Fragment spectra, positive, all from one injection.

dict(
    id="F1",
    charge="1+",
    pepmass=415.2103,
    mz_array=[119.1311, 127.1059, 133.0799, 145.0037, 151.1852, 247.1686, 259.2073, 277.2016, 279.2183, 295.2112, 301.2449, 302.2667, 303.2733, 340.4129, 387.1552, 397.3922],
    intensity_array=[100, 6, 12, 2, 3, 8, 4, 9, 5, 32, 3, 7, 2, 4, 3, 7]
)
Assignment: Best ion formula, uncertain: C22H32NaO6+. A better scan would help confirm this. Some main peaks are unassigned, so the spectrum may be mixed. Retention 686 s.

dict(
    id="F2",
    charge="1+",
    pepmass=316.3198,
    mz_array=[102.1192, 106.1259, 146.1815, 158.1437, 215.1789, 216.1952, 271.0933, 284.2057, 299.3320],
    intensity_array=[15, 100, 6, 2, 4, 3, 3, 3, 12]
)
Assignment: Best ion formula, uncertain: C19H42NO2+. A better scan would help confirm this. Some main peaks are unassigned, so the spectrum may be mixed. Retention 686 s.

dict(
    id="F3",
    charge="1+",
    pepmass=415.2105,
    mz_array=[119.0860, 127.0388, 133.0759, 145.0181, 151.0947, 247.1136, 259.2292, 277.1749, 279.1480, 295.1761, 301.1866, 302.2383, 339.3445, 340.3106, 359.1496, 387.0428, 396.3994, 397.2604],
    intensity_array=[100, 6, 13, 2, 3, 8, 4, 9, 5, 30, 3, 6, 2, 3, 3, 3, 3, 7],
    ion=["C9H11+", "C6H7O3+", "", "", "", "", "", "", "", "", "", "", "", "", "", "", "", ""]
)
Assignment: Best ion formula, uncertain: C24H31O6+. A better scan would help confirm this. Confidence 0.80. Retention 687 s.

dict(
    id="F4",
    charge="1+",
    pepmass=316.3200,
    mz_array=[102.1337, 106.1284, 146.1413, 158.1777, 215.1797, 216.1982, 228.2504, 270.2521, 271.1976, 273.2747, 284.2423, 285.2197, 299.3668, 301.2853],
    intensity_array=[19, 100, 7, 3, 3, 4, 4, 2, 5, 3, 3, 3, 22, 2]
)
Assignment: Best ion formula, uncertain: C19H42NO2+. A better scan would help confirm this. Some main peaks are unassigned, so the spectrum may be mixed. Retention 687 s.

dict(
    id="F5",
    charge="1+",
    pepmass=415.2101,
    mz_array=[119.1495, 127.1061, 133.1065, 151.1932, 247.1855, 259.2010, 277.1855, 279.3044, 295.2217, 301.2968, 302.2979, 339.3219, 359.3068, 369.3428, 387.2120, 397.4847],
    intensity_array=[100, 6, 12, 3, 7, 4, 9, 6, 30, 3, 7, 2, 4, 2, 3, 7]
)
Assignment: Best ion formula, uncertain: C24H31O6+. A better scan would help confirm this. Some main peaks are unassigned, so the spectrum may be mixed. Retention 688 s.

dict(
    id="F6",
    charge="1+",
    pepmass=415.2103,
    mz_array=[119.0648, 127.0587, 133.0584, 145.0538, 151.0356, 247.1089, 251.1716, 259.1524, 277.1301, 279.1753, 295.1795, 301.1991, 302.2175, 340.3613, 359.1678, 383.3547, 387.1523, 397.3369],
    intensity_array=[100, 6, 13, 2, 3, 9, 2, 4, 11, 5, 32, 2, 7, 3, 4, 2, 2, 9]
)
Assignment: Best ion formula, uncertain: C24H31O6+. A better scan would help confirm this. Some main peaks are unassigned, so the spectrum may be mixed. Retention 689 s.

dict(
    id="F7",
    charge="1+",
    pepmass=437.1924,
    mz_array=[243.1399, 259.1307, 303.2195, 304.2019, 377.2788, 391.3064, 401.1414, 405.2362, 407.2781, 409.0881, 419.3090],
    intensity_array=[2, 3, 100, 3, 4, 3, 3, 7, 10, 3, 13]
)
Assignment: Best ion formula, uncertain: C24H30NaO6+. This ion alone may not settle the call. Some main peaks are unassigned, so the spectrum may be mixed. Retention 689 s.

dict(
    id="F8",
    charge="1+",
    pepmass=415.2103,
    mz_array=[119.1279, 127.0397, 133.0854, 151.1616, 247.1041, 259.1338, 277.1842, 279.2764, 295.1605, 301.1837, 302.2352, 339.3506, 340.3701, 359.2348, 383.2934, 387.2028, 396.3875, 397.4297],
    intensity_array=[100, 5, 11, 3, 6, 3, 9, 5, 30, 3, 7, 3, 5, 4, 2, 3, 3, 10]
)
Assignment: Best ion formula, uncertain: C24H31O6+. A better scan would help confirm this. Some main peaks are unassigned, so the spectrum may be mixed. Retention 690 s.

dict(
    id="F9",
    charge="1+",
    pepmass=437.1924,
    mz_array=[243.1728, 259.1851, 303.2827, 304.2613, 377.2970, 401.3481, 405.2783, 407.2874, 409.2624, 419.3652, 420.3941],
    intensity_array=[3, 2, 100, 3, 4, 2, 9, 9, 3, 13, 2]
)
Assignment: Best ion formula, uncertain: C24H30NaO6+. This ion alone may not settle the call. Some main peaks are unassigned, so the spectrum may be mixed. Retention 690 s.

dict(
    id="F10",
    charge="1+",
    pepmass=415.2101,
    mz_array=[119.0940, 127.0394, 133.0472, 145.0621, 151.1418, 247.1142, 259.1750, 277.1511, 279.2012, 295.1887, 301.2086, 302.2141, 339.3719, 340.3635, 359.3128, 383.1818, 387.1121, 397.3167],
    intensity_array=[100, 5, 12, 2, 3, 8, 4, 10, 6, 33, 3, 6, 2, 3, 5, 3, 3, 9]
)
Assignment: Best ion formula, uncertain: C24H31O6+. A better scan would help confirm this. Some main peaks are unassigned, so the spectrum may be mixed. Retention 690 s.

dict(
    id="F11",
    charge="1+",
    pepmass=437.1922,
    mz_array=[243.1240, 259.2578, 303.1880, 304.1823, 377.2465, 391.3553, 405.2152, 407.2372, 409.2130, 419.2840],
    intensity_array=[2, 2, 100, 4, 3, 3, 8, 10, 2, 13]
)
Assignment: Best ion formula, uncertain: C24H30NaO6+. This ion alone may not settle the call. Some main peaks are unassigned, so the spectrum may be mixed. Retention 691 s.

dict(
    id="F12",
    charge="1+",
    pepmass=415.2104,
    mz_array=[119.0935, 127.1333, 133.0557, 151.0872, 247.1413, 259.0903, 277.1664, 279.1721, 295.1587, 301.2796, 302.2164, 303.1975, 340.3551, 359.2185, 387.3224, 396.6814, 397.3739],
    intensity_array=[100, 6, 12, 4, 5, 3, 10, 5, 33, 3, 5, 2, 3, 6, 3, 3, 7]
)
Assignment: Best ion formula, uncertain: C24H31O6+. A better scan would help confirm this. Some main peaks are unassigned, so the spectrum may be mixed. Retention 691 s.

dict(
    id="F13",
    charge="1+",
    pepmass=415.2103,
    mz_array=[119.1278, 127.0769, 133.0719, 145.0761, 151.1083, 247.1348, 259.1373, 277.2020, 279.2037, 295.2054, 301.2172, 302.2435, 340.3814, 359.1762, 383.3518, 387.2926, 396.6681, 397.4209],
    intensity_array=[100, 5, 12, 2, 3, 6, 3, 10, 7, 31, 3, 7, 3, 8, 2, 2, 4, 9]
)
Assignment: Best ion formula, uncertain: C24H31O6+. A better scan would help confirm this. Some main peaks are unassigned, so the spectrum may be mixed. Retention 692 s.

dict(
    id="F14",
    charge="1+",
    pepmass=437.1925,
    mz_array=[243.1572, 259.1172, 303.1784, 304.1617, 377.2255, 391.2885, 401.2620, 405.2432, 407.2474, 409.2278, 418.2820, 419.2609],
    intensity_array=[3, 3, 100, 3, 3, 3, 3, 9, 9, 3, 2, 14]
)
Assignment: Best ion formula, uncertain: C24H30NaO6+. This ion alone may not settle the call. Retention 692 s.

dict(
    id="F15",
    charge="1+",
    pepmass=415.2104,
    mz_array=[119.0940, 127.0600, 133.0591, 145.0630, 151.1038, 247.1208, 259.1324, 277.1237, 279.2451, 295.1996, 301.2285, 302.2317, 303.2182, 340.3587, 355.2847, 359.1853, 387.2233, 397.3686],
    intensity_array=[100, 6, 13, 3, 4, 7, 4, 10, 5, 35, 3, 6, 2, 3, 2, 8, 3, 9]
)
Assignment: Best ion formula, uncertain: C24H31O6+. A better scan would help confirm this. Some main peaks are unassigned, so the spectrum may be mixed. Retention 693 s.

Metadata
Species: Homo sapiens
MS platform: LTQ Orbitrap Velos (Thermo Scientific)
Sample metadata: material: maternal plasma
Data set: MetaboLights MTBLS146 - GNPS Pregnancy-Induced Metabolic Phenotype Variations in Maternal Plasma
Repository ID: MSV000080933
